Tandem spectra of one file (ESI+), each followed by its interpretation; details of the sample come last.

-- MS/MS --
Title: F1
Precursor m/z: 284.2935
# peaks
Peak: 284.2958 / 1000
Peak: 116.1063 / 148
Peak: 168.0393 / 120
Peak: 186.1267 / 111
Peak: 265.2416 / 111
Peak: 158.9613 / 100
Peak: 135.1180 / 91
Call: Tentative composition C18H38NO+. Elutes at 462 s.

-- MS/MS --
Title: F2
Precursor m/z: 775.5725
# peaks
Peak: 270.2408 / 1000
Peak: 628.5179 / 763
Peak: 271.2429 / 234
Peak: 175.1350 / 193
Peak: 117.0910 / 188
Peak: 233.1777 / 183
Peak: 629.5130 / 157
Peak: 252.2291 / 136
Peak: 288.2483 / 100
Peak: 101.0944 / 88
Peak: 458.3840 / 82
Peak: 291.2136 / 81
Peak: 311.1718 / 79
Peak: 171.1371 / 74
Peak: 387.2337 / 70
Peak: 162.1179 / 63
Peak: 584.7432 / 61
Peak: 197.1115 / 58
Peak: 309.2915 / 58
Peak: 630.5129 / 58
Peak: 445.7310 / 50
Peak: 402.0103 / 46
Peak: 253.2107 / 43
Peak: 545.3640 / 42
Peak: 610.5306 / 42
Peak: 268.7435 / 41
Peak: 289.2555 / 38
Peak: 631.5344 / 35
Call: Tentative composition C42H80NO11+. What was isolated is the M+1 isotope of that ion. Estimated probability 0.75. Elutes at 466 s.

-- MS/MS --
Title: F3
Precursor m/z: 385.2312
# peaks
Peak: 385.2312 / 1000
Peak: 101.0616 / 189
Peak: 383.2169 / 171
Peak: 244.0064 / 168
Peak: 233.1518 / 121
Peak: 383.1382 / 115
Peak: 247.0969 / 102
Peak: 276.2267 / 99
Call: Tentative composition C22H34NaO4+. This scan alone may not settle the call. Elutes at 467 s.

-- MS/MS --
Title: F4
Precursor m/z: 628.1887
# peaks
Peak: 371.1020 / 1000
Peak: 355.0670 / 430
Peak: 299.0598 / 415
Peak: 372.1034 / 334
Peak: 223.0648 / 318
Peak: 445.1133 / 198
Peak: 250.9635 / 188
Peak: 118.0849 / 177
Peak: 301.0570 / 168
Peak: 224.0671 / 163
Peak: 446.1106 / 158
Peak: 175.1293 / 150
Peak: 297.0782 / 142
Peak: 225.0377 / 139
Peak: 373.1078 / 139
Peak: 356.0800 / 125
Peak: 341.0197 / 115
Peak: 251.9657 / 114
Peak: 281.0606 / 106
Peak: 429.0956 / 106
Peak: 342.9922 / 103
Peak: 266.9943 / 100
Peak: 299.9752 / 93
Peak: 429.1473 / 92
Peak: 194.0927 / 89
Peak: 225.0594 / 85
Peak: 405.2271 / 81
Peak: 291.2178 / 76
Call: Tentative composition C27H34NO16+. Estimated probability 0.75. Elutes at 483 s.
Peaks:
  445.1133 C22H21O10+
  371.1020 C19H17NO7+•
  356.0800 C11H18NO12+
  355.0670 C15H15O10+
  342.9922 C12H7O12+
  341.0197 C6H13O16+
  301.0570 C12H13O9+
  299.0598 C9H15O11+
  297.0782 C20H11NO2+•
  225.0594 C7H13O8+
  225.0377 C10H9O6+
  224.0671 C11H12O5+•

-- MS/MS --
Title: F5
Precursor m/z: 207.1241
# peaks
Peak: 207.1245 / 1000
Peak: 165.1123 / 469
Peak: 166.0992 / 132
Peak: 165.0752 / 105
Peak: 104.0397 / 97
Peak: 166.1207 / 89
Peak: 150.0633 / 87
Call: C10H15N4O+; most likely C10H14N4O as [M+H]+. No structure assigned. This scan alone may not settle the call. Estimated probability 0.80. Elutes at 485 s.
Peaks:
  207.1245 precursor
  166.1207 C8H14N4+•
  165.1123 C8H13N4+ (loss of C2H2O)

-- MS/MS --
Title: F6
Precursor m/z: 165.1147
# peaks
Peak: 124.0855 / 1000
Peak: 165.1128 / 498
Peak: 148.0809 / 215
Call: Tentative composition C8H13N4+. This scan alone may not settle the call. Elutes at 487 s.

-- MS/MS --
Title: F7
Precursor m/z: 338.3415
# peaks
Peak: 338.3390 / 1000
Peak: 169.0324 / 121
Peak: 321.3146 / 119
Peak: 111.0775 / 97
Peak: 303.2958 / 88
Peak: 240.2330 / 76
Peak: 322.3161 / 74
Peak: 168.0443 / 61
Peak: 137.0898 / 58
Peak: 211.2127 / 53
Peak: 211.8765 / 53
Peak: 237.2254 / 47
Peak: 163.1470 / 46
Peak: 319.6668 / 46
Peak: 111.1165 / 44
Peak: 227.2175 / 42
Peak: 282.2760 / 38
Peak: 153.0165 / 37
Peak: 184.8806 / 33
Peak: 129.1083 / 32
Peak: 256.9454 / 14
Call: Tentative composition C22H44NO+. Elutes at 498 s.

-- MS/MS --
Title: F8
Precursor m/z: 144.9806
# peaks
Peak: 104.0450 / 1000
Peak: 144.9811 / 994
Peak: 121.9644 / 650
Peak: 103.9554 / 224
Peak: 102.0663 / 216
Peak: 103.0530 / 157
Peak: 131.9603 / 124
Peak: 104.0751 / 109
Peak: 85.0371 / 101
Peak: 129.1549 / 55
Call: Tentative composition C2H7ClO3P+. This scan alone may not settle the call. Much of the strong signal is not assigned to this ion. Elutes at 519 s.

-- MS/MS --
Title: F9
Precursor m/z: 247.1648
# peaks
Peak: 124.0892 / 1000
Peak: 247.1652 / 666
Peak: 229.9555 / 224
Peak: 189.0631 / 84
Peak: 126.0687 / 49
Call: Tentative composition C12H19N6+. This scan alone may not settle the call. Much of the strong signal is not assigned to this ion. Elutes at 525 s.

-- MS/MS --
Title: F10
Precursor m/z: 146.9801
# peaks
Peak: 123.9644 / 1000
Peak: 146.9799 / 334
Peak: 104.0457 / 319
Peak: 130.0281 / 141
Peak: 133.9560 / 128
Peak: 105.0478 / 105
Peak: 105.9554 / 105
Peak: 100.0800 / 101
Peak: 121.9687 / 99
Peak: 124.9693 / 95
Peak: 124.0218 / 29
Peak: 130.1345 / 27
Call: Likely inorganic or metal-containing ion. Estimated probability 0.80. Elutes at 541 s.

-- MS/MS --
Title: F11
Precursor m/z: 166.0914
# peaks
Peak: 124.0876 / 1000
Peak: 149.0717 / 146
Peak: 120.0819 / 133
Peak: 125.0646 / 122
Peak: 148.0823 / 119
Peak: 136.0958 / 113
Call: Unassigned. Elutes at 542 s.

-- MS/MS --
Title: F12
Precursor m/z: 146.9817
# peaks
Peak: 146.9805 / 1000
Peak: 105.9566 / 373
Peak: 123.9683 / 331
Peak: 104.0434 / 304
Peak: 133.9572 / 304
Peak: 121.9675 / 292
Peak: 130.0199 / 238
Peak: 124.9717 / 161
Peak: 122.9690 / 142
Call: Likely inorganic or metal-containing ion. Estimated probability 0.80. Elutes at 556 s.

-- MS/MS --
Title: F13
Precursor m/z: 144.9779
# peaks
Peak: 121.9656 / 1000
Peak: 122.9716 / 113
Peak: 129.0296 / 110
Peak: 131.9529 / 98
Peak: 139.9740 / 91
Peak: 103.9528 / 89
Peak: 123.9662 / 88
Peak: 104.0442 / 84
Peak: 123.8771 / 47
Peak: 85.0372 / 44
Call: Likely inorganic or metal-containing ion. Estimated probability 0.80. Elutes at 568 s.

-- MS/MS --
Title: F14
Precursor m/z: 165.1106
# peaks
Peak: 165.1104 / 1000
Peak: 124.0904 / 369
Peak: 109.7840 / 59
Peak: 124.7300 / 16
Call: Tentative composition C6H14N4Na+. This scan alone may not settle the call. Elutes at 569 s.

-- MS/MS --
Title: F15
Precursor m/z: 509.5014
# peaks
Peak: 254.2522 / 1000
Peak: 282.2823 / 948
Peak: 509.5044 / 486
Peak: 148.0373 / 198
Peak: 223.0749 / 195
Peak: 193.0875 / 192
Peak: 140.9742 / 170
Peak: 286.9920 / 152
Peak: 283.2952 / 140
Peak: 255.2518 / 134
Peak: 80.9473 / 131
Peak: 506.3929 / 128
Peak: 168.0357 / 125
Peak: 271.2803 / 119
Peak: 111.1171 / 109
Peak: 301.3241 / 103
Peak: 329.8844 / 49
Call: Tentative composition C32H65N2O2+. This scan alone may not settle the call. Much of the strong signal is not assigned to this ion. Elutes at 571 s.

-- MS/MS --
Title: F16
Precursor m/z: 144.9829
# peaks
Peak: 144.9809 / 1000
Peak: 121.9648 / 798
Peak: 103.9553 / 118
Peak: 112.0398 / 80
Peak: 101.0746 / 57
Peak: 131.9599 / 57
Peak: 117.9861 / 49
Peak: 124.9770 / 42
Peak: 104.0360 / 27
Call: Likely inorganic or metal-containing ion. Estimated probability 0.80. Elutes at 574 s.

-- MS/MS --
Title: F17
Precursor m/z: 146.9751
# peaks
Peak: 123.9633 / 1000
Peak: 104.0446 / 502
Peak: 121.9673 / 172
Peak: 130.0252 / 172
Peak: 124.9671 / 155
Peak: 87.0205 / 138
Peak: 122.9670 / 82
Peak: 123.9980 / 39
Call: Likely inorganic or metal-containing ion. This scan alone may not settle the call. Estimated probability 0.72. Elutes at 576 s.

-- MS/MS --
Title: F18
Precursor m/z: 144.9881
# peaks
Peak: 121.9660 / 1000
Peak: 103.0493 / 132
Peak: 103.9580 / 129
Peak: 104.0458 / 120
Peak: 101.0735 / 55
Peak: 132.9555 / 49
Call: Likely inorganic or metal-containing ion. This scan alone may not settle the call. Estimated probability 0.54. Elutes at 580 s.

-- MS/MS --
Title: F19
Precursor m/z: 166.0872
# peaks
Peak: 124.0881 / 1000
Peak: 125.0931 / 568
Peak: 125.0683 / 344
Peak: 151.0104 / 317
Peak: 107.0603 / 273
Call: Tentative composition C9H12NO2+. Elutes at 582 s.

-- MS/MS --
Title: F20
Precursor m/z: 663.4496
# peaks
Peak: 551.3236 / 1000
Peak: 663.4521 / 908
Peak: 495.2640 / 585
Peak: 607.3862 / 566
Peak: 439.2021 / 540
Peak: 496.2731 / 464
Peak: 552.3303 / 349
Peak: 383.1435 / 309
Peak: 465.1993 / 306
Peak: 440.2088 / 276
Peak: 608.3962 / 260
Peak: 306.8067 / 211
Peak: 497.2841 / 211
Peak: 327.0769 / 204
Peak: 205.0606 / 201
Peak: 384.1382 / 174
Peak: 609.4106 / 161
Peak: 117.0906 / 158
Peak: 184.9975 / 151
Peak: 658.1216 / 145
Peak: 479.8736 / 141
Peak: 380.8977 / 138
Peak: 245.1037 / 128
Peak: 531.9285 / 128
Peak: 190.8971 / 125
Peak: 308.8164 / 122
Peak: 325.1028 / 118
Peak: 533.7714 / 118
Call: Tentative composition C42H64O4P+. Class: Organic phosphoric acids and derivatives. Estimated probability 0.58. Elutes at 589 s.
Peaks:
  663.4521 precursor
  609.4106 C38H58O4P+ (loss of C4H6)
  608.3962 C38H57O4P+•
  607.3862 C38H56O4P+ (loss of C4H8)
  551.3236 C34H48O4P+
  497.2841 C30H42O4P+
  496.2731 C30H41O4P+•
  495.2640 C30H40O4P+
  440.2088 C26H33O4P+•
  439.2021 C26H32O4P+
  327.0769 C18H16O4P+
  205.0606 C8H14O4P+

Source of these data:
Instrument: maXis
Run type: blank
Title: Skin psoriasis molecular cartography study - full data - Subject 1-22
